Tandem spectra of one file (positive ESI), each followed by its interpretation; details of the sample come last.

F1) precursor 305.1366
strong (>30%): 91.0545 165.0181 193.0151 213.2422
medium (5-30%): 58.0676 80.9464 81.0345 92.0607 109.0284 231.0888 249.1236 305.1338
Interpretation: Ion formula probably C17H21O5+. Retention 37.9 min.

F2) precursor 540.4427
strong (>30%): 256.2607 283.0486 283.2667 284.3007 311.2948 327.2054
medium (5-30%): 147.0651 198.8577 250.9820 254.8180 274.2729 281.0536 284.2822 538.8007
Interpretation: Unknown. Retention 37.9 min.

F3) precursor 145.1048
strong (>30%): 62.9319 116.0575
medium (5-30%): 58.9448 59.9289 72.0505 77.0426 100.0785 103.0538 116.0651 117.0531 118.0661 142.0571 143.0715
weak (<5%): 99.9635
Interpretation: Precursor loses C5H8 to 77.0426. Retention 38.0 min.

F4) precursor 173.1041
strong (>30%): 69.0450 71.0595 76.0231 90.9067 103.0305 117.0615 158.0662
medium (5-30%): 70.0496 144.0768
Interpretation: Small ions: 71.0595 C3H7N2+, 69.0450 C3H5N2+. Retention 38.0 min.

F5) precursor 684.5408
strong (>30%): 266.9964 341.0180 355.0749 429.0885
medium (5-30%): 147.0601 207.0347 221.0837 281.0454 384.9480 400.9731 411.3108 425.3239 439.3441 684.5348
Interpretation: Likely siloxane background ion. Retention 38.0 min.

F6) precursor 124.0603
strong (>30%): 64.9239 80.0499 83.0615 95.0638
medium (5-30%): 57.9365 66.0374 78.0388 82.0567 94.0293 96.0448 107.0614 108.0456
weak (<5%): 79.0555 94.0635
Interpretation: Ion formula probably C3H10NO4+. Some main peaks are unassigned, so the spectrum may be mixed. Retention 38.1 min.

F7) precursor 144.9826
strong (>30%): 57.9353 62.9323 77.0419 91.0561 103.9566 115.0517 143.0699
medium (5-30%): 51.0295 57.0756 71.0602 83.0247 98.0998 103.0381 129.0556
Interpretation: Ion formula probably C5H2N2NaS+. Retention 38.1 min.

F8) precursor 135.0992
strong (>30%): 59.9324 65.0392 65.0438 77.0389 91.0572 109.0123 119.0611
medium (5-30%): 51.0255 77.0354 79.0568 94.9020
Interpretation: Unknown. Retention 38.1 min.

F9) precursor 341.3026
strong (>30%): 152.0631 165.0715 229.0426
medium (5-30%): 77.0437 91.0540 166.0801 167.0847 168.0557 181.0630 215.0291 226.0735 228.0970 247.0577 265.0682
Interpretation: Small ions: 91.0540 C7H7+. Commonly read as 91.0540 (benzyl or tropylium), though other structures fit. Retention 38.1 min.

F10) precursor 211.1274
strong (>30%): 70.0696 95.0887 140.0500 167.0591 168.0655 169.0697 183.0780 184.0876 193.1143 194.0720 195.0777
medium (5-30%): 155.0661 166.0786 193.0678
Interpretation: Precursor loses C4H8 to 155.0661. Retention 38.1 min.

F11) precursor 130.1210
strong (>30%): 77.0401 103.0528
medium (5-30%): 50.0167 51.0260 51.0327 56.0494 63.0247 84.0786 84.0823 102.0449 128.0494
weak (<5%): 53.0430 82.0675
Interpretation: Small ions: 56.0494 C3H6N+. Retention 38.2 min.

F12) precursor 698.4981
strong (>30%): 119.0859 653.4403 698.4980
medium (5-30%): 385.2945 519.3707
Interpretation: Precursor loses C2H7N to 653.4403. Small ions: 119.0859 C9H11+. Retention 38.2 min.

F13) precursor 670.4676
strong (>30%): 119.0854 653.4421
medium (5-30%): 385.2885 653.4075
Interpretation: Likely formula C40H60O7 ([M+NH4]+, ion C40H64NO7+). Retention 38.3 min.
Peak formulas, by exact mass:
653.4421: C40H61O7+ (NH3 lost)
119.0854: C9H11+
Possible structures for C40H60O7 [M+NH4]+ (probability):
CCCCCCCCCCCCCCCCCC(=O)OCC(O)C1OC(c2ccc(C)cc2)OC2COC(c3ccc(C)cc3)OC21 (0.30)
CCCCCCCCCCCCCCCCCC(=O)OCC(O)C1OC(c2ccc(C)c(C)c2)OC2COC(c3ccccc3)OC21 (in silico) (0.03)
CCCCCCCCCCCCCCCC(=O)OCC(O)C1OC(c2ccc(CC)cc2)OC2COC(c3ccc(CC)cc3)OC21 (in silico) (0.03)
other (0.64)

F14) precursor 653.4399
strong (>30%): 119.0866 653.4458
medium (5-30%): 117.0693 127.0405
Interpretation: Ion formula probably C40H61O7+. Another ion of the same compound would help confirm this. Retention 38.3 min.
Peak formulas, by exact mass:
653.4458: C40H61O7+ precursor
119.0866: C9H11+
117.0693: C9H9+

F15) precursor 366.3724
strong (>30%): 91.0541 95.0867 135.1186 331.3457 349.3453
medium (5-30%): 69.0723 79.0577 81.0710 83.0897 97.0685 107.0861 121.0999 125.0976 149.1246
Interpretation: Small ions: 107.0861 C8H11+, 95.0867 C7H11+, 91.0541 C7H7+, 81.0710 C6H9+. Commonly read as 91.0541 (benzyl or tropylium), though other structures fit. Retention 38.3 min.

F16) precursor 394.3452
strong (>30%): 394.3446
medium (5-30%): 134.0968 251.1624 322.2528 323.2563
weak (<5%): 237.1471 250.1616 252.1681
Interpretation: [M+H]+ of C28H43N, probably DODPA, CC(C)(C)CC(C)(C)c1ccc(Nc2ccc(C(C)(C)CC(C)(C)C)cc2)cc1. Retention 38.3 min.

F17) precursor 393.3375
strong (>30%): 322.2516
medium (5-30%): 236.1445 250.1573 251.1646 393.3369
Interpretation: Ranked ion formulas (unconfirmed): C25H45O3+ 0.41. Retention 38.4 min.

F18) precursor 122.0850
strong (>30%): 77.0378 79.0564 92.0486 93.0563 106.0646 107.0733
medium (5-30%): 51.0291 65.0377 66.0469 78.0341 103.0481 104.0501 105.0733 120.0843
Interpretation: Small ions: 78.0341 C5H4N+. Retention 38.4 min.

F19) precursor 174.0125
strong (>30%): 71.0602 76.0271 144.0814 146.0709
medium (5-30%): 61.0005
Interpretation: No annotation. Retention 38.5 min.

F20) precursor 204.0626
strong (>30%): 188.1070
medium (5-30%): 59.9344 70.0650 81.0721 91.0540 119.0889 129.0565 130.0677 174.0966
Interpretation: Small ions: 91.0540 C7H7+, 70.0650 C4H8N+. Commonly read as 91.0540 (benzyl or tropylium), though other structures fit. Retention 38.5 min.

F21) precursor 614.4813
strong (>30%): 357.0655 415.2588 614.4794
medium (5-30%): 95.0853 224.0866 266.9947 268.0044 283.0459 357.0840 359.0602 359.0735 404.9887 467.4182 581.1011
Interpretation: Small ions: 95.0853 C7H11+. Retention 38.6 min.

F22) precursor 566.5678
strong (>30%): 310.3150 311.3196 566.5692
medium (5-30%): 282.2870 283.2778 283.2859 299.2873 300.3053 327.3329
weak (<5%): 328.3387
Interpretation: Composition C36H73N2O2+; not identified further. The selected precursor is its M+1 isotope peak. Retention 38.6 min.

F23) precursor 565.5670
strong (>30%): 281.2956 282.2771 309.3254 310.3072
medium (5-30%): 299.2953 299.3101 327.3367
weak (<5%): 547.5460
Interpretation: Composition C36H73N2O2+; not identified further. A better scan would help confirm this. Retention 38.7 min.

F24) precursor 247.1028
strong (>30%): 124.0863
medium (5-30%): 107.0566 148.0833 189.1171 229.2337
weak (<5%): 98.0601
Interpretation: Ranked ion formulas (unconfirmed): C8H15N4O5+ 0.10. Retention 38.7 min.

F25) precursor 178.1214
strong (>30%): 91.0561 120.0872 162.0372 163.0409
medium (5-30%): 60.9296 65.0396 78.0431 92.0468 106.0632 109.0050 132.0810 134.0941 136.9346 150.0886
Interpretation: Precursor loses C2H6O to 132.0810. Small ions: 132.0810 C9H10N+. Retention 38.7 min.

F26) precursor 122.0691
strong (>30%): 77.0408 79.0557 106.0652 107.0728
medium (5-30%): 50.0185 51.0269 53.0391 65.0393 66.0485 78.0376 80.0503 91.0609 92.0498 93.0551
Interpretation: Small ions: 93.0551 C3H9O3+, 53.0391 C4H5+. Retention 38.9 min.

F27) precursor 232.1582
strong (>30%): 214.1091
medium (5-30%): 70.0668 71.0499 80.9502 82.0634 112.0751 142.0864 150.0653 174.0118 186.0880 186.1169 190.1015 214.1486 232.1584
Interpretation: Precursor loses H2O to 214.1486, C2H6O to 186.1169. Retention 39.0 min.

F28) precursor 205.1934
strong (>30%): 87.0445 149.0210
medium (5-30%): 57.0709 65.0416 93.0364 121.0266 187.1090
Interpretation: Ion formula probably C15H25+. This spectrum alone may not be enough to confirm it. Some main peaks are unassigned, so the spectrum may be mixed. Retention 39.1 min.

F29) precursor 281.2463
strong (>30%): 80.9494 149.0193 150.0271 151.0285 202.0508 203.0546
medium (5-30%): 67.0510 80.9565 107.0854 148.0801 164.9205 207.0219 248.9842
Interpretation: Ion formula probably C18H33O2+. This spectrum alone may not be enough to confirm it. Some main peaks are unassigned, so the spectrum may be mixed. Retention 39.1 min.

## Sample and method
Source given for the study: vinegar
Mass spectrometer: Agilent 5977B,  TripleTOF5600
Material: commercial vinegar
Title: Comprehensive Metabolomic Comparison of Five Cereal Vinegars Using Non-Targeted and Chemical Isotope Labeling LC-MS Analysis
